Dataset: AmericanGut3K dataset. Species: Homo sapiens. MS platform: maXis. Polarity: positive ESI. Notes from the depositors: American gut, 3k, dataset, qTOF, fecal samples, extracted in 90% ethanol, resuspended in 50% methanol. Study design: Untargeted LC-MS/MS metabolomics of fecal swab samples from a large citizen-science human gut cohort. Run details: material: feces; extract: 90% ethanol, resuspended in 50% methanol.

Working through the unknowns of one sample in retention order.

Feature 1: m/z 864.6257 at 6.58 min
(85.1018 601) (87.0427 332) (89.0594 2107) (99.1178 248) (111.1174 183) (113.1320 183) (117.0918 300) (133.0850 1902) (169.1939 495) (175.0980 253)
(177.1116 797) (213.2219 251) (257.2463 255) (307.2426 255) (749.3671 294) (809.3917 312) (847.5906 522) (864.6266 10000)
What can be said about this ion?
Peaks explained: 257.2463 C16H33O2+, 169.1939 C12H25+, 133.0850 C6H13O3+, 111.1174 C8H15+, 89.0594 C4H9O2+, 85.1018 C6H13+. Likely formula C42H86O16 ([M+NH4]+, ion C42H90NO16+).
Structure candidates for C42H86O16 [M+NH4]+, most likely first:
- CCCCCCCCCCCCOCCOCCOCCOCCOCCOCCOCCOCCOCCOCCOCCOCCOCCOCCOCCO 0.30
- none of these 0.70

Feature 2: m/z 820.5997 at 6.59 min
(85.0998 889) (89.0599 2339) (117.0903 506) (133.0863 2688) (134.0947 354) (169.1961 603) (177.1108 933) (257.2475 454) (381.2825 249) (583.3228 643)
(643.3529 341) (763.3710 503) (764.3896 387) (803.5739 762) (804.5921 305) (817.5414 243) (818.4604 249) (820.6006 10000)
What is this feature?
Tentatively CCCCCCCCCCCCOCCOCCOCCOCCOCCOCCOCCOCCOCCOCCOCCOCCOCCOCCO or a related isomer (C40H82O15, [M+NH4]+). This scan alone may not settle the call.
Structure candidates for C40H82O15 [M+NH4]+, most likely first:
- CCCCCCCCCCCCOCCOCCOCCOCCOCCOCCOCCOCCOCCOCCOCCOCCOCCOCCO 0.51
- none of these 0.49

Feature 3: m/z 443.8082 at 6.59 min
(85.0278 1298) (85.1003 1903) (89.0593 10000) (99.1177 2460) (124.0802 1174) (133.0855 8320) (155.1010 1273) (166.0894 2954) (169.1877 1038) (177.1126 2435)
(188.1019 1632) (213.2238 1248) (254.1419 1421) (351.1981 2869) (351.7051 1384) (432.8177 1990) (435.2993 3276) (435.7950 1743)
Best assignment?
By mass alone: 133.0855 C6H13O3+, 89.0593 C4H9O2+, 85.0278 C4H5O2+. Formula: undetermined. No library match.

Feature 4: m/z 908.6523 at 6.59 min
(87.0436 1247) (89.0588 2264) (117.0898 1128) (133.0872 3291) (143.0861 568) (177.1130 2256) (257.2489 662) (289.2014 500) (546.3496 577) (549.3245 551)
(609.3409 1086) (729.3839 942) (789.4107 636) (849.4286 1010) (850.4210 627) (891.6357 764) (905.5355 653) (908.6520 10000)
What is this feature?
Tentative composition C44H94NO17+. This scan alone may not settle the call.

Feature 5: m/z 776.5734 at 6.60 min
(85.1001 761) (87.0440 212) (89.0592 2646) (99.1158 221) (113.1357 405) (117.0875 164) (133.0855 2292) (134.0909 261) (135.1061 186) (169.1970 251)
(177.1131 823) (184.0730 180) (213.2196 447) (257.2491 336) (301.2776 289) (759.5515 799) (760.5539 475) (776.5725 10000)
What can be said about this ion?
Likely formula C38H78O14 ([M+NH4]+, ion C38H82NO14+). Class: Organooxygen compounds. This scan alone may not settle the call.
Structure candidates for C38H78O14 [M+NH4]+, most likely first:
- CCCCCCCCCCCCOCCOCCOCCOCCOCCOCCOCCOCCOCCOCCOCCOCCOCCO 0.37
- none of these 0.63

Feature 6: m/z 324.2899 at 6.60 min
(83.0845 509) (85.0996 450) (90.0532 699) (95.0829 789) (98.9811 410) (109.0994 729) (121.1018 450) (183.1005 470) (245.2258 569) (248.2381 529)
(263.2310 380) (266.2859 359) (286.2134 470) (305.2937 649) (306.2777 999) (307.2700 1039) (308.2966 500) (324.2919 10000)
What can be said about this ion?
Neutral losses: H2O to 306.2777. Formula: undetermined. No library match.

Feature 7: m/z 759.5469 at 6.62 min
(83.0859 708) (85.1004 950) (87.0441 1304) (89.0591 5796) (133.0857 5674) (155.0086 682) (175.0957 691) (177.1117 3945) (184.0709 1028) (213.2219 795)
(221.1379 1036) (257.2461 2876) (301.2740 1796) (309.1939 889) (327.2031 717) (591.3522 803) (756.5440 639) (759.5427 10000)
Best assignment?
Fragment formulas: 257.2461 C16H33O2+, 221.1379 C10H21O5+, 133.0857 C6H13O3+, 89.0591 C4H9O2+, 87.0441 C4H7O2+, 85.1004 C6H13+. Likely formula C38H78O14 ([M+H]+, ion C38H79O14+).
Structure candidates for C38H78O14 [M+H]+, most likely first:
- CCCCCCCCCCCCOCCOCCOCCOCCOCCOCCOCCOCCOCCOCCOCCOCCOCCO 0.38
- none of these 0.62

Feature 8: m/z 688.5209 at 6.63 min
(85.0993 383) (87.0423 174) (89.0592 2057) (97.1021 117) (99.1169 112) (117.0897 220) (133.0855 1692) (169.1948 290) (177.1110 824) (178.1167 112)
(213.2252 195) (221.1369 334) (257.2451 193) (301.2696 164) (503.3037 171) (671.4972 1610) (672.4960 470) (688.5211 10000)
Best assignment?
Likely formula C34H70O12 ([M+NH4]+, ion C34H74NO12+). Class: Organooxygen compounds. This scan alone may not settle the call.
Structure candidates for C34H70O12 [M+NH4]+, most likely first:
- CCCCCCCCCCCCOCCOCCOCCOCCOCCOCCOCCOCCOCCOCCOCCO 0.34
- CCCCCCOCCOCCOCCOCCOCCOCCOCCOCCOCCOCCOCCOCCCCCC 0.08
- CCCCCCCCCOCCOCCOCCOCCOCCOCCOCCOCCOCCOCCOCCOCCC 0.04
- CCCCCCCOCCOCCOCCOCCOCCOCCOCCOCCOCCOCCOCCOCCCCC 0.03
- none of these 0.51

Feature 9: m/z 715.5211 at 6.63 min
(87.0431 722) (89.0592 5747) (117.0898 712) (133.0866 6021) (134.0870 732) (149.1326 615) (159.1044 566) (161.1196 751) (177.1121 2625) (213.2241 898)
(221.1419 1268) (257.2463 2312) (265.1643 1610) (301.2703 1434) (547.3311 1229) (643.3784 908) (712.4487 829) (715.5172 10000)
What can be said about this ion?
Likely formula C36H74O13 ([M+H]+, ion C36H75O13+). This scan alone may not settle the call.
Structure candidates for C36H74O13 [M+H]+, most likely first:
- CCCCCCCCCCCCOCCOCCOCCOCCOCCOCCOCCOCCOCCOCCOCCOCCO 0.35
- CCCCCCCCCCCCOCCCOCOCCOCCOCCOCCOCCOCCOCCOCCOCCOCCO 0.05
- none of these 0.60

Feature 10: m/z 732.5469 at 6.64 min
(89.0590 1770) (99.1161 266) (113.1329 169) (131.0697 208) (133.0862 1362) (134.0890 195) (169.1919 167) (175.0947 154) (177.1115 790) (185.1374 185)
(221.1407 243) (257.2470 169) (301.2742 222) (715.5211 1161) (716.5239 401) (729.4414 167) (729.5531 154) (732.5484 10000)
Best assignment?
Peaks explained: 257.2470 C16H33O2+, 133.0862 C6H13O3+, 131.0697 C6H11O3+, 113.1329 C8H17+, 99.1161 C7H15+, 89.0590 C4H9O2+. Tentatively CCCCCCCCCCCCOCCOCCOCCOCCOCCOCCOCCOCCOCCOCCOCCOCCO or a related isomer (C36H74O13, [M+NH4]+).
Structure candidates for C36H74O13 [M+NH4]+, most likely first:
- CCCCCCCCCCCCOCCOCCOCCOCCOCCOCCOCCOCCOCCOCCOCCOCCO 0.42
- none of these 0.58

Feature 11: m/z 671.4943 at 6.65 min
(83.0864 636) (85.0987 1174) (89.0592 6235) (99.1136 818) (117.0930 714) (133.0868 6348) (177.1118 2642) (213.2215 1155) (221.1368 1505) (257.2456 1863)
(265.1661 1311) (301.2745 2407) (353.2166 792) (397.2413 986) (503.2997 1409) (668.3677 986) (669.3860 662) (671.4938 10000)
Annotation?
Tentative composition C34H71O12+. This scan alone may not settle the call.

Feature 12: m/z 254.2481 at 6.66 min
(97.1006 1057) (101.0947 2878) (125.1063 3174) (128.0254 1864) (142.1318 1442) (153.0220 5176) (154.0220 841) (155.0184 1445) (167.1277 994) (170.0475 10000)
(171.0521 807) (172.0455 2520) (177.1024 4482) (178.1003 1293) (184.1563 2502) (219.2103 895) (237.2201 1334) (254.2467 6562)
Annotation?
Neutral losses: NH3 to 237.2201. The ion is C16H32NO+. This scan alone may not settle the call. Much of the strong signal is not assigned to this ion.

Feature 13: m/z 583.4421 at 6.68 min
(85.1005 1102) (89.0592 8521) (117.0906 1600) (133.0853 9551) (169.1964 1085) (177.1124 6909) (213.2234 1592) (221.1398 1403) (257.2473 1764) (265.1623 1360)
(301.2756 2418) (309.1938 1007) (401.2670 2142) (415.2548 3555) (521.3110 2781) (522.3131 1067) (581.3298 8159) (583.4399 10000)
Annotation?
Tentatively Polidocanol, CCCCCCCCCCCCOCCOCCOCCOCCOCCOCCOCCOCCOCCO or a related isomer (C30H62O10, [M+H]+). Another ion of the same compound would help confirm this.

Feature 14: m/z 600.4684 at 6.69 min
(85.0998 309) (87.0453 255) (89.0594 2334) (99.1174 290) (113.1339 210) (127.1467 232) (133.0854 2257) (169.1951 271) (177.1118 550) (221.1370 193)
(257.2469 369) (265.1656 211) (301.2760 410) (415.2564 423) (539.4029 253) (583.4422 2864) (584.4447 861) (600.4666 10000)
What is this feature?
Fragments: 133.0854 C6H13O3+, 89.0594 C4H9O2+. Tentatively Polidocanol, CCCCCCCCCCCCOCCOCCOCCOCCOCCOCCOCCOCCOCCO or a related isomer (C30H62O10, [M+NH4]+). Class: Organooxygen compounds.
Structure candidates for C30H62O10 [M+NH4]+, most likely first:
- Polidocanol, CCCCCCCCCCCCOCCOCCOCCOCCOCCOCCOCCOCCOCCO 0.55
- none of these 0.45

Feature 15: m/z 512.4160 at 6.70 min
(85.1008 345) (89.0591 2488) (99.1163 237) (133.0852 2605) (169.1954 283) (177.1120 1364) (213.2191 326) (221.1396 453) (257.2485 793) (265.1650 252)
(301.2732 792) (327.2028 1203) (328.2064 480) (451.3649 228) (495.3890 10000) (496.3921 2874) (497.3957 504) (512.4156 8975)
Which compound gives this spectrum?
Neutral losses: NH3 to 495.3890. Fragment formulas: 495.3890 C26H55O8+, 133.0852 C6H13O3+, 89.0591 C4H9O2+. Tentatively Dodecylheptaglycol, CCCCCCCCCCCCOCCOCCOCCOCCOCCOCCOCCO or a related isomer (C26H54O8, [M+NH4]+). Class: Organooxygen compounds.
Structure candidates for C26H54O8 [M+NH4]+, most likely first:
- Dodecylheptaglycol, CCCCCCCCCCCCOCCOCCOCCOCCOCCOCCOCCO 0.69
- none of these 0.31

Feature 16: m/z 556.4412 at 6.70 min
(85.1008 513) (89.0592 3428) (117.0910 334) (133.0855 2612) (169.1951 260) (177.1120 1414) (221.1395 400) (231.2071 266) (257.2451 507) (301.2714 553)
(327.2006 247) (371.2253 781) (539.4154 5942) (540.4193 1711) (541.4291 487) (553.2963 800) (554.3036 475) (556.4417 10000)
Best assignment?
Peaks explained: 539.4154 C28H59O9+, 133.0855 C6H13O3+, 89.0592 C4H9O2+. Tentatively Octaethylene glycol monododecyl ether, CCCCCCCCCCCCOCCOCCOCCOCCOCCOCCOCCOCCO or a related isomer (C28H58O9, [M+NH4]+).
Structure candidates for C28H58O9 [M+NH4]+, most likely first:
- Octaethylene glycol monododecyl ether, CCCCCCCCCCCCOCCOCCOCCOCCOCCOCCOCCOCCO 0.63
- none of these 0.37

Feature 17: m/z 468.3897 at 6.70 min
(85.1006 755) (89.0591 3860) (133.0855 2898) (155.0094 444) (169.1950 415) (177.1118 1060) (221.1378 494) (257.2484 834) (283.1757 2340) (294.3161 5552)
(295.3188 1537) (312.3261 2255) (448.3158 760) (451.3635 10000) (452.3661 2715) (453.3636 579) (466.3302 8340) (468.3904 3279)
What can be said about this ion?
Peaks explained: 169.1950 C12H25+, 85.1006 C6H13+. Likely formula C24H50O7 ([M+NH4]+, ion C24H54NO7+).

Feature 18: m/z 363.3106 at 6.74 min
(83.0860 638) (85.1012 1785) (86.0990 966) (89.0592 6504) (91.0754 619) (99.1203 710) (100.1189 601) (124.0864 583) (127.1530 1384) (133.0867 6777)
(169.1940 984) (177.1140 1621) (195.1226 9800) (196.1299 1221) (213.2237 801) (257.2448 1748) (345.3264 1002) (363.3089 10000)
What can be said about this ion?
Likely formula C20H42O5 ([M+H]+, ion C20H43O5+). This scan alone may not settle the call.
Structure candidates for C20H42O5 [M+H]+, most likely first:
- 3,6,9,12-Tetraoxatetracosan-1-ol, CCCCCCCCCCCCOCCOCCOCCOCCO 0.30
- 2-[2-[2-(2-dodecan-2-yloxyethoxy)ethoxy]ethoxy]ethanol, CCCCCCCCCCC(C)OCCOCCOCCOCCO 0.07
- none of these 0.63

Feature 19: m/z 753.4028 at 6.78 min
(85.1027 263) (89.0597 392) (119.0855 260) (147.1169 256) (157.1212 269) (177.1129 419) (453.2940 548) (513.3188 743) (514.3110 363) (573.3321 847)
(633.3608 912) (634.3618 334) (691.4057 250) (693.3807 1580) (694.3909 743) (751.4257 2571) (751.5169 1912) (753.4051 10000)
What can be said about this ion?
Neutral losses: C2H4O2 to 693.3807. By mass alone: 147.1169 C11H15+, 119.0855 C9H11+, 89.0597 C4H9O2+. Formula: undetermined. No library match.

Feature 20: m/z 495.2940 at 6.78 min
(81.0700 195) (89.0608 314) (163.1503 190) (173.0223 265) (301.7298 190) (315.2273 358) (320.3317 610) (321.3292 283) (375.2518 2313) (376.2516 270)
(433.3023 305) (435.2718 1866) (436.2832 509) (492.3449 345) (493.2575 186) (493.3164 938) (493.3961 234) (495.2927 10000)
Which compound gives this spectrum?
Neutral losses: C2H4O2 to 435.2718. Tentative composition C25H44NaO8+. This scan alone may not settle the call.

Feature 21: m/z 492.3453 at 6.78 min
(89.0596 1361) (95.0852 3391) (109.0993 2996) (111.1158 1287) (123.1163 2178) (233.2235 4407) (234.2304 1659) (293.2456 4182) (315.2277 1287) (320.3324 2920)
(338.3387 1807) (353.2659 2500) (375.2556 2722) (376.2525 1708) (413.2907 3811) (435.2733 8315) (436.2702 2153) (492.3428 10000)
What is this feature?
Tentative composition C25H51NO6P+. This scan alone may not settle the call.

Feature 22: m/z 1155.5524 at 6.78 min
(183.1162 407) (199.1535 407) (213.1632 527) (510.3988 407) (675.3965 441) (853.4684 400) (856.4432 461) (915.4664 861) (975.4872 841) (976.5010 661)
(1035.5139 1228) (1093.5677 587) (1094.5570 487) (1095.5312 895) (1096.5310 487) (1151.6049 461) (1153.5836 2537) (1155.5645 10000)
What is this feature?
Neutral losses: C6H12O6 to 975.4872. Formula: undetermined. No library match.

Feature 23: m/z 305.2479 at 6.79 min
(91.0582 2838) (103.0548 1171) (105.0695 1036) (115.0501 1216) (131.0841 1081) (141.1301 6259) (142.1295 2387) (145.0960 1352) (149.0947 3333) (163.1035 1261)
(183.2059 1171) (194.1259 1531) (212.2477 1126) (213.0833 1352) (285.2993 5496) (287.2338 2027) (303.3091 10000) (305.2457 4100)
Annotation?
The ion is C20H33O2+. This scan alone may not settle the call.

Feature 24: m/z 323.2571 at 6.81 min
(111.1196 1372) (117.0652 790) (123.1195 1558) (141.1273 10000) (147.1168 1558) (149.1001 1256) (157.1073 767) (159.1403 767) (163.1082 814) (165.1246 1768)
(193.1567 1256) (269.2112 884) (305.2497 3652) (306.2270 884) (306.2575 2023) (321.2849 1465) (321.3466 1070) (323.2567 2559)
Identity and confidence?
The ion is C20H35O3+. This scan alone may not settle the call.

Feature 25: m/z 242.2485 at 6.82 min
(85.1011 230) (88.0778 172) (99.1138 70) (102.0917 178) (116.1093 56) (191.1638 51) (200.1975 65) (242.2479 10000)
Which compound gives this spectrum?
Tentative composition C15H32NO+. This scan alone may not settle the call.
